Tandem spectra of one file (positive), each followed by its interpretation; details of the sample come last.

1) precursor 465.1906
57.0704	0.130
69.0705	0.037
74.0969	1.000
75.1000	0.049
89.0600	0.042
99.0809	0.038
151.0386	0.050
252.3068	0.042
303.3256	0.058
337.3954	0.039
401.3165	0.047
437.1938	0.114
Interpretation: Small ions: 74.0969 C4H12N+, 57.0704 C4H9+. It comes off at 7.3 min.

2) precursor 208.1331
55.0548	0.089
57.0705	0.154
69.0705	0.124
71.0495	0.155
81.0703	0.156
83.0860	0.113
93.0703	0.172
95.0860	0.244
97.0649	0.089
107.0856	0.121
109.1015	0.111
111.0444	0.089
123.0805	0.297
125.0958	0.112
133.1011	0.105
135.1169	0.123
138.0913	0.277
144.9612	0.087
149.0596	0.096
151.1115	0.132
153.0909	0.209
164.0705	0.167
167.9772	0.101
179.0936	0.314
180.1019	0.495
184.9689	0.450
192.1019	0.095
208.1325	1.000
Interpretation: Tentative composition C12H18NO2+. It comes off at 7.3 min.
Peaks:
55.0548 C4H7+
57.0705 C4H9+
69.0705 C5H9+
71.0495 C4H7O+
81.0703 C6H9+
83.0860 C6H11+
93.0703 C7H9+
95.0860 C7H11+
97.0649 C6H9O+
107.0856 C8H11+
109.1015 C8H13+
111.0444 C6H7O2+
123.0805 C8H11O+
125.0958 C8H13O+
133.1011 C10H13+
135.1169 C10H15+
138.0913 C8H12NO+
149.0596 C9H9O2+
151.1115 C10H15O+
153.0909 C9H13O2+
164.0705 C9H10NO2+
180.1019 C10H14NO2+
192.1019 C11H14NO2+
208.1325 precursor

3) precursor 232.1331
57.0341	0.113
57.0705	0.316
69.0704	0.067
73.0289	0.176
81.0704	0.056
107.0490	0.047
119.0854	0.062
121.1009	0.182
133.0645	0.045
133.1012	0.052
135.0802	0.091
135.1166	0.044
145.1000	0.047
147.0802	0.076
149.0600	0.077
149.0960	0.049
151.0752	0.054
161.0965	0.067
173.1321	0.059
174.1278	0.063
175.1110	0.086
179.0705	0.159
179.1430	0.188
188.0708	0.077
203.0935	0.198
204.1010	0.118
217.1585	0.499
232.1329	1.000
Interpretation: Tentative composition C14H18NO2+. It comes off at 7.2 min.
Peaks:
57.0341 C3H5O+
57.0705 C4H9+
69.0704 C5H9+
73.0289 C3H5O2+
81.0704 C6H9+
107.0490 C7H7O+
119.0854 C9H11+
121.1009 C9H13+
133.0645 C9H9O+
133.1012 C10H13+
135.0802 C9H11O+
135.1166 C10H15+
147.0802 C10H11O+
149.0600 C9H9O2+
149.0960 C10H13O+
151.0752 C9H11O2+
161.0965 C11H13O+
173.1321 C13H17+
174.1278 C12H16N+
188.0708 C11H10NO2+
232.1329 precursor

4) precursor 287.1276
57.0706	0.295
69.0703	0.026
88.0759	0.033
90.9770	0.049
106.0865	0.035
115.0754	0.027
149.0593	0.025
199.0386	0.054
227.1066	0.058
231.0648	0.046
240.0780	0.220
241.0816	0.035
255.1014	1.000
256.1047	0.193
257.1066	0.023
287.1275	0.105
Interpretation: Ion C17H19O4+, likely [M+H]+ of C17H18O4; structure open. It comes off at 7.3 min.

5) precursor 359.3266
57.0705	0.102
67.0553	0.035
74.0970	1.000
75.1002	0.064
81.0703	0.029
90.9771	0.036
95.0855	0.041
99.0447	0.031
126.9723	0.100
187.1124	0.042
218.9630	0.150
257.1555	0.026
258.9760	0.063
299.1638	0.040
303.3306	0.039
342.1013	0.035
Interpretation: Tentative composition C20H43N2O3+. This spectrum alone may not be enough to confirm it. It comes off at 7.4 min.
Peaks:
57.0705 C4H9+
74.0970 C4H12N+
95.0855 C7H11+

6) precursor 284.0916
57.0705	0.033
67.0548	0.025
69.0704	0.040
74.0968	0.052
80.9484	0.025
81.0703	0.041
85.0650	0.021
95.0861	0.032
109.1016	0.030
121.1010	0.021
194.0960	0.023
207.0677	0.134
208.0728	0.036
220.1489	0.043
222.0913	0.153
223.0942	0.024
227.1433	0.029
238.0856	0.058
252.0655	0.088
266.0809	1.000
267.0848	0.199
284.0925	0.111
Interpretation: Ion C16H14NO4+, likely [M+H]+ of C16H13NO4; structure open. It comes off at 7.2 min.

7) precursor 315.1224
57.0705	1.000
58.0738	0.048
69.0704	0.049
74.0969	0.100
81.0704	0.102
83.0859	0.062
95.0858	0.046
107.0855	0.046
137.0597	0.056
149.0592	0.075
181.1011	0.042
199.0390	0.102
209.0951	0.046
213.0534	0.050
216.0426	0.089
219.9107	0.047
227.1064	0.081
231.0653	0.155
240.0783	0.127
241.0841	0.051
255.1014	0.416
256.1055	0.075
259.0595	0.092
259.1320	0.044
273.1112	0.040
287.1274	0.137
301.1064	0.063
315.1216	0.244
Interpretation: Tentative composition C18H19O5+. It comes off at 7.3 min.
Peaks:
57.0705 C4H9+
69.0704 C5H9+
81.0704 C6H9+
83.0859 C6H11+
95.0858 C7H11+
107.0855 C8H11+
137.0597 C8H9O2+
181.1011 C14H13+
199.0390 C12H7O3+
231.0653 C13H11O4+
240.0783 C15H12O3+•
315.1216 precursor

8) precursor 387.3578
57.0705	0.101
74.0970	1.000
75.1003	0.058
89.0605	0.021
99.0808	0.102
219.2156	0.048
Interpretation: Tentative composition C22H47N2O3+. It comes off at 7.2 min.
Peaks:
57.0705 C4H9+
74.0970 C4H12N+
99.0808 C6H11O+

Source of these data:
Source given for the study: environmental samples
Mass spectrometer: Q Exactive HF
Preparation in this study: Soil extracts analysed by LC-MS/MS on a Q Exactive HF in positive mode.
Setting: forest
Method: positive mode LC-MS/MS, Q Exactive HF
Material: forest soil
Data set: Tuebingen Forest Soil Meta-Metabolome
